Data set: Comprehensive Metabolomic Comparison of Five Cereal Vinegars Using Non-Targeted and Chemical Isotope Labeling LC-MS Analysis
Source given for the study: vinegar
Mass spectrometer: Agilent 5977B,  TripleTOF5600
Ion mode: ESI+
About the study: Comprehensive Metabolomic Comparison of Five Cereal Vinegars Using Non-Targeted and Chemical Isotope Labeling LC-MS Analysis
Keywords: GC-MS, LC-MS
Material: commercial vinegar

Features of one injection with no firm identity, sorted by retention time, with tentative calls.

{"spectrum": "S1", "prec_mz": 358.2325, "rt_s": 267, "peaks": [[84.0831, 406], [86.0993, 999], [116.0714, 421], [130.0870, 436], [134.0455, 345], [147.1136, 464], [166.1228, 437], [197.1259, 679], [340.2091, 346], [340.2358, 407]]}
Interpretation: By mass alone: 116.0714 C5H10NO2+. No formula scored well. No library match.

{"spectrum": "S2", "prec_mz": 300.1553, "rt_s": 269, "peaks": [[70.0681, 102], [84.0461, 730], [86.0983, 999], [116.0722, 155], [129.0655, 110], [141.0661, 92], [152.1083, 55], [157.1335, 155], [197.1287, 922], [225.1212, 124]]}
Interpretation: Tentative composition C13H22N3O5+. This spectrum alone may not be enough to confirm it. Some main peaks are unassigned, so the spectrum may be mixed.

{"spectrum": "S3", "prec_mz": 322.1367, "rt_s": 269, "peaks": [[98.0188, 40], [145.0881, 41, "C10H11N+•"], [146.0902, 49], [169.0768, 62, "C11H9N2+"], [172.0762, 45, "C11H10NO+"], [189.0740, 65, "C6H14NaO5+"], [190.0591, 47, "C7H9N3NaO2+"], [225.1193, 61], [247.1104, 139], [322.1367, 999, "precursor"]]}
Interpretation: C13H21N3NaO5+; most likely C13H21N3O5 as [M+Na]+. No structure assigned. This ion alone may not settle the call.

{"spectrum": "S4", "prec_mz": 385.2439, "rt_s": 269, "peaks": [[70.0673, 585], [72.0833, 129], [86.0986, 96], [175.1068, 131], [183.1504, 999, "C10H19N2O+"], [185.1648, 81, "C10H21N2O+"], [211.1440, 547, "C11H19N2O2+"], [213.1626, 82], [310.2101, 125], [385.2425, 307, "precursor"]]}
Interpretation: C18H33N4O5+; most likely C18H32N4O5 as [M+H]+. No structure assigned. This scan alone may not settle the call.
Candidates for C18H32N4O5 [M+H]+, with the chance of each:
CC(C)CC(N)C(=O)NCC(=O)N1CCCC1C(=O)NC(C(=O)O)C(C)C (in silico) (10%)
CCC(C)C(N)C(=O)NCC(=O)N1CCCC1C(=O)NC(C(=O)O)C(C)C (in silico) (8%)
other (82%)

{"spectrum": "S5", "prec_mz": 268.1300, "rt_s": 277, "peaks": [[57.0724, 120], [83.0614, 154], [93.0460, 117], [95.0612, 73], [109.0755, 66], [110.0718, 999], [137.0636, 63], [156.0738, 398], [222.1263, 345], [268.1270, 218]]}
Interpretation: Mass differences fit CH2O2 to 222.1263. By mass alone: 95.0612 C5H7N2+, 83.0614 C4H7N2+. No formula scored well. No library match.

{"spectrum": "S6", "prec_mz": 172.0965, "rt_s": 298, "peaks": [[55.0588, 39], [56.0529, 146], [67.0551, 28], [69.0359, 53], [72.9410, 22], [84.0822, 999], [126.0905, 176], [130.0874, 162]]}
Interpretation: Tentative composition C8H14NO3+. This spectrum alone may not be enough to confirm it.

{"spectrum": "S7", "prec_mz": 379.1487, "rt_s": 307, "peaks": [[129.0694, 204, "C10H9+"], [144.0816, 163, "C10H10N+"], [156.0807, 999, "C11H10N+"], [160.0758, 179, "C10H10NO+"], [170.0616, 259, "C11H8NO+"], [174.0885, 345], [188.0743, 227], [229.1001, 177], [230.0857, 235, "C16H10N2+•"], [247.1100, 852, "C13H15N2O3+"]]}
Interpretation: Tentative composition C18H23N2O7+.

{"spectrum": "S8", "prec_mz": 303.1335, "rt_s": 309, "peaks": [[86.0983, 97], [158.1360, 91], [167.0653, 80], [182.0780, 55], [193.0809, 64], [195.0909, 999, "C13H11N2+"], [206.0831, 87, "C11H12NO3+ (loss of C5H7NO)"], [207.0933, 97, "C14H11N2+ (loss of C2H8O4)"], [285.1197, 350], [303.1341, 178, "precursor"]]}
Interpretation: [M+H]+ of C16H18N2O4; best candidate, uncertain: Aspergillspin B, OCC(O)C(O)CC(O)c1nccc2c1[nH]c1ccccc12. This scan alone may not settle the call.
Candidates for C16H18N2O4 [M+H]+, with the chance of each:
Aspergillspin B, OCC(O)C(O)CC(O)c1nccc2c1[nH]c1ccccc12 (57%)
other (43%)

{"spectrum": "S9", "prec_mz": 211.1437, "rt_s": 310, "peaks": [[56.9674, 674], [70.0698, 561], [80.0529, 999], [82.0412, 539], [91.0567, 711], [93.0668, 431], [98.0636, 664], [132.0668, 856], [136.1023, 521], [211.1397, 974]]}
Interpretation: C11H19N2O2+; most likely C11H18N2O2 as [M+H]+. No structure assigned.

{"spectrum": "S10", "prec_mz": 181.1328, "rt_s": 311, "peaks": [[56.0158, 143], [70.0677, 476], [72.0812, 909, "C4H10N+"], [77.0423, 418], [80.0488, 766, "C5H6N+"], [105.0698, 147, "C8H9+ (loss of C2H8N2O)"], [122.0592, 395, "C7H8NO+ (loss of C3H9N)"], [122.0964, 999, "C8H12N+ (loss of C2H5NO)"], [125.0711, 747, "C6H9N2O+ (loss of C4H8)"], [136.1161, 278]]}
Interpretation: Tentative composition C10H17N2O+. This spectrum alone may not be enough to confirm it.

{"spectrum": "S11", "prec_mz": 444.2823, "rt_s": 312, "peaks": [[86.0966, 489, "C5H12N+"], [130.0498, 290, "C5H8NO3+"], [147.0750, 625], [157.1342, 423, "C8H17N2O+"], [185.1297, 390, "C9H17N2O2+"], [241.0816, 105, "C10H13N2O5+"], [243.1369, 100], [260.1572, 999], [352.1165, 539], [444.2791, 386, "precursor"]]}
Interpretation: C20H38N5O6+; most likely C20H37N5O6 as [M+H]+. No structure assigned.

{"spectrum": "S12", "prec_mz": 224.1279, "rt_s": 313, "peaks": [[87.0465, 183], [122.0601, 395, "C7H8NO+"], [123.0685, 502, "C7H9NO+•"], [132.0818, 168, "C9H10N+ (loss of C3H8O3)"], [138.0918, 999, "C8H12NO+ (loss of C4H6O2)"], [163.0633, 122, "C9H9NO2+•"], [178.0844, 287], [191.9989, 409], [208.0303, 489], [224.1295, 521, "precursor"]]}
Interpretation: Tentative composition C12H18NO3+. This scan alone may not settle the call.

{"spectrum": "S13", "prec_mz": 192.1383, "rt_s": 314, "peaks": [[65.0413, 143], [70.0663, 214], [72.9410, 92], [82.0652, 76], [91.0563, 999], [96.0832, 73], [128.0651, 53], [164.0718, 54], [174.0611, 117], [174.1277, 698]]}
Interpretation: C12H18NO+; most likely C12H17NO as [M+H]+. No structure assigned. Some main peaks are unassigned, so the spectrum may be mixed.

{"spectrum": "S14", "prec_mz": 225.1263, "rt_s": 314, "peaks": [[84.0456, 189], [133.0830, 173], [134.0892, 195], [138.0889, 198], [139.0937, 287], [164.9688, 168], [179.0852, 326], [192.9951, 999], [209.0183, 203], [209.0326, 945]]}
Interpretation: Mass differences fit C2H6O to 179.0852. By mass alone: 84.0456 C4H6NO+. No formula scored well. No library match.

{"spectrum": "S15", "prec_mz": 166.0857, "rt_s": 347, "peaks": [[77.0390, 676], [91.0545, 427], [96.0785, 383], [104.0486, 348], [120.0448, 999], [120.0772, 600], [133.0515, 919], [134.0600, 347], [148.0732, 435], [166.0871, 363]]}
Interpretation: C9H12NO2+; most likely C9H11NO2 as [M+H]+. No structure assigned.

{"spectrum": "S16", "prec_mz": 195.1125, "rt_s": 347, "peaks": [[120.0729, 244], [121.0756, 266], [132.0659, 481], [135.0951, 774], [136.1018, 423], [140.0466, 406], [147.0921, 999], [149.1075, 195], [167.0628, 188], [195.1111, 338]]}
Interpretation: Composition C10H15N2O2+; not identified further. May be an in-source fragment. Some main peaks are unassigned, so the spectrum may be mixed.

{"spectrum": "S17", "prec_mz": 332.2174, "rt_s": 353, "peaks": [[56.0525, 51], [72.0825, 199], [74.0611, 102, "C3H8NO+"], [84.0457, 39], [101.0721, 98, "C4H9N2O+"], [110.0972, 49, "C7H12N+"], [128.1081, 185, "C7H14NO+"], [129.1021, 51, "C6H13N2O+"], [173.1278, 999, "C8H17N2O2+"], [201.1220, 141]]}
Interpretation: C15H30N3O5+; most likely C15H29N3O5 as [M+H]+. No structure assigned.
Candidates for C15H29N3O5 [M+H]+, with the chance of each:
Thr-Val-Leu, CC(C)CC(NC(=O)C(NC(=O)C(N)C(C)O)C(C)C)C(=O)O (21%)
Thr-Val-Ile, CCC(C)C(NC(=O)C(NC(=O)C(N)C(C)O)C(C)C)C(=O)O (9%)
other (70%)

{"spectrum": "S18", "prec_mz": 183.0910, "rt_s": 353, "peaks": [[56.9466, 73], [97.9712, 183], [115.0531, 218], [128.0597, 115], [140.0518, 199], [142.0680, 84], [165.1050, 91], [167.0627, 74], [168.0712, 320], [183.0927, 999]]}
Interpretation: Tentative composition C12H11N2+. May be an in-source fragment.

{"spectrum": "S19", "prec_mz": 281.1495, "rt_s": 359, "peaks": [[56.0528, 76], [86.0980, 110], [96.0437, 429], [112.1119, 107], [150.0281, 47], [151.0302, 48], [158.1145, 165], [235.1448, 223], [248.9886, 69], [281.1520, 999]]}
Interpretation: Mass differences fit CH2O2 to 235.1448. By mass alone: 112.1119 C7H14N+. No formula scored well. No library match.

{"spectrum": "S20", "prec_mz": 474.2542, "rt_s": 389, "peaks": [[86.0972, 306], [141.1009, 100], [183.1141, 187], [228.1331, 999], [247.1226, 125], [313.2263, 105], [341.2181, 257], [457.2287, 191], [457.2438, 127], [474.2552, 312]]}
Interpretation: Mass differences fit NH3 to 457.2287. By mass alone: 86.0972 C5H12N+. No formula scored well. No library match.

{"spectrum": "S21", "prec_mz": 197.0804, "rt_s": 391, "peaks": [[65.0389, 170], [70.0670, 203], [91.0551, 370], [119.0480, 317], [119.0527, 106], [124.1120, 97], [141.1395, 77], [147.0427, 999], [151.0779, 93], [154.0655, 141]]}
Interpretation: Mass differences fit C5H8O4 to 65.0389. By mass alone: 91.0551 C7H7+, 65.0389 C5H5+. No formula scored well. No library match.

{"spectrum": "S22", "prec_mz": 261.1231, "rt_s": 395, "peaks": [[70.0667, 842], [91.0553, 410, "C7H7+"], [107.0480, 146], [119.0505, 398, "C8H7O+"], [136.0752, 456, "C8H10NO+"], [147.0418, 212], [153.0666, 337, "C7H9N2O2+"], [154.0736, 682, "C7H10N2O2+•"], [155.0799, 143], [261.1222, 999, "precursor"]]}
Interpretation: Composition C14H17N2O3+; not identified further.

{"spectrum": "S23", "prec_mz": 336.1914, "rt_s": 395, "peaks": [[86.0972, 209, "C5H12N+"], [103.0540, 80, "C8H7+"], [120.0811, 999, "C8H10N+"], [182.0607, 50, "C12H8NO+"], [189.1255, 93], [204.1108, 50], [233.1634, 346], [261.1604, 138, "C15H21N2O2+ (loss of C2H5NO2)"], [318.1480, 47], [336.1963, 112, "precursor"]]}
Interpretation: Tentatively Phe-Leu-Gly, CC(C)CC(NC(=O)C(N)Cc1ccccc1)C(=O)NCC(=O)O or a related isomer (C17H25N3O4, [M+H]+).
Candidates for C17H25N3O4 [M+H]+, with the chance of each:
Phe-Leu-Gly, CC(C)CC(NC(=O)C(N)Cc1ccccc1)C(=O)NCC(=O)O (12%)
Phe-Ile-Gly, CCC(C)C(NC(=O)C(N)Cc1ccccc1)C(=O)NCC(=O)O (8%)
other (80%)

{"spectrum": "S24", "prec_mz": 366.2014, "rt_s": 400, "peaks": [[86.0943, 90], [120.0806, 999, "C8H10N+"], [191.1229, 95], [203.1049, 79], [233.1567, 84], [233.1675, 169], [348.1305, 232], [348.1554, 245], [348.1801, 129], [366.2066, 79, "precursor"]]}
Interpretation: Tentative composition C18H28N3O5+. This spectrum alone may not be enough to confirm it.
Candidates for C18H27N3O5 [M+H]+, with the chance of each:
Leu-Ser-Phe, CC(C)CC(N)C(=O)NC(CO)C(=O)NC(Cc1ccccc1)C(=O)O (20%)
Ile-Ser-Phe, CCC(C)C(N)C(=O)NC(CO)C(=O)NC(Cc1ccccc1)C(=O)O (6%)
other (74%)

{"spectrum": "S25", "prec_mz": 360.2136, "rt_s": 402, "peaks": [[70.0668, 359], [86.0977, 999, "C5H12N+"], [157.1346, 248, "C8H17N2O+"], [158.1319, 275], [183.1131, 360, "C9H15N2O2+"], [213.1308, 249], [215.1375, 772], [217.1335, 452, "C13H17N2O+"], [229.1208, 599, "C13H15N3O+•"], [243.1320, 469]]}
Interpretation: Tentatively Ile-Glu-Val, CCC(C)C(N)C(=O)NC(CCC(=O)O)C(=O)NC(C(=O)O)C(C)C or a related isomer (C16H29N3O6, [M+H]+). This scan alone may not settle the call.
Candidates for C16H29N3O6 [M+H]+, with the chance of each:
Ile-Glu-Val, CCC(C)C(N)C(=O)NC(CCC(=O)O)C(=O)NC(C(=O)O)C(C)C (35%)
Leu-Glu-Val, CC(C)CC(N)C(=O)NC(CCC(=O)O)C(=O)NC(C(=O)O)C(C)C (7%)
other (58%)

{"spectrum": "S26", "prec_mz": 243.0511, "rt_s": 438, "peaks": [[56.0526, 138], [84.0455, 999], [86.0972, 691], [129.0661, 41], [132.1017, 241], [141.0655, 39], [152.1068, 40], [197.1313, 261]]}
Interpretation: By mass alone: 84.0455 C4H6NO+. No formula scored well. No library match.

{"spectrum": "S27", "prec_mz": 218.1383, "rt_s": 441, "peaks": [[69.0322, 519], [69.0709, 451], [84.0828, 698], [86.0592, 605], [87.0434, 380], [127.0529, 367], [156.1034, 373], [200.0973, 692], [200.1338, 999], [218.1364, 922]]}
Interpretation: By mass alone: 156.1034 C8H14NO2+, 87.0434 C4H7O2+, 86.0592 C4H8NO+, 69.0709 C5H9+. No formula scored well. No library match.

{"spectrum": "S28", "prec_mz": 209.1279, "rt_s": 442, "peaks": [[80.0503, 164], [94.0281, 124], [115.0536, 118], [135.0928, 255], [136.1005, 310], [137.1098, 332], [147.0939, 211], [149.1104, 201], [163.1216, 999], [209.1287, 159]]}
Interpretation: Composition C11H17N2O2+; not identified further.

{"spectrum": "S29", "prec_mz": 254.1181, "rt_s": 442, "peaks": [[167.0744, 71, "C12H9N+•"], [182.0984, 194], [192.0771, 100], [193.0899, 464, "C14H11N+•"], [194.0973, 528, "C14H12N+ (loss of C2H4O2)"], [208.1176, 294], [238.0764, 44], [239.0844, 52], [239.0971, 82], [254.1176, 999, "precursor"]]}
Interpretation: C16H16NO2+; most likely C16H15NO2 as [M+H]+. No structure assigned.

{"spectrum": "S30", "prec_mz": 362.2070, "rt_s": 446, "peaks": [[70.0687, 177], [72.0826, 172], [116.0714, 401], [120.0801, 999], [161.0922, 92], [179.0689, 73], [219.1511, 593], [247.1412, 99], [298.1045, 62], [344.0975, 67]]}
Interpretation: By mass alone: 161.0922 C6H13N2O3+, 116.0714 C5H10NO2+. No formula scored well. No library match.

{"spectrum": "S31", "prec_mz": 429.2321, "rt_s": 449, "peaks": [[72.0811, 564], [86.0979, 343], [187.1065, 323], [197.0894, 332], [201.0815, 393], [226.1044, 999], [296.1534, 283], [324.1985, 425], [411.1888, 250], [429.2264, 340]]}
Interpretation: By mass alone: 72.0811 C4H10N+. No formula scored well. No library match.

{"spectrum": "S32", "prec_mz": 474.2549, "rt_s": 483, "peaks": [[129.1024, 325, "C6H13N2O+"], [141.0668, 282, "C6H9N2O2+"], [159.0770, 375, "C6H11N2O3+"], [187.0702, 533, "C5H9N5O3+•"], [244.0891, 633], [297.1496, 325], [315.1571, 999, "C14H23N2O6+"], [343.1583, 551], [456.2432, 211, "C20H34N5O7+ (loss of H2O)"], [474.2479, 446]]}
Interpretation: C20H36N5O8+; most likely C20H35N5O8 as [M+H]+. No structure assigned.

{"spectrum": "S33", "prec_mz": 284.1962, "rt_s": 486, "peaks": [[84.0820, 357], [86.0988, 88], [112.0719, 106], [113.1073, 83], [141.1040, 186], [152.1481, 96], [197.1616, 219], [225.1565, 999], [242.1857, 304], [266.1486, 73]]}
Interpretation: Mass differences fit C2H2O to 242.1857. By mass alone: 113.1073 C6H13N2+, 84.0820 C5H10N+. No formula scored well. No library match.

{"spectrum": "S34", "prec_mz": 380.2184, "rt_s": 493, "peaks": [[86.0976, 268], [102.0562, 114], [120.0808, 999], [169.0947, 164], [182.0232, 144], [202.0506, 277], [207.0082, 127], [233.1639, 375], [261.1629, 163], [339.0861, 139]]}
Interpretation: By mass alone: 120.0808 C8H10N+, 102.0562 C4H8NO2+, 86.0976 C5H12N+. No formula scored well. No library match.
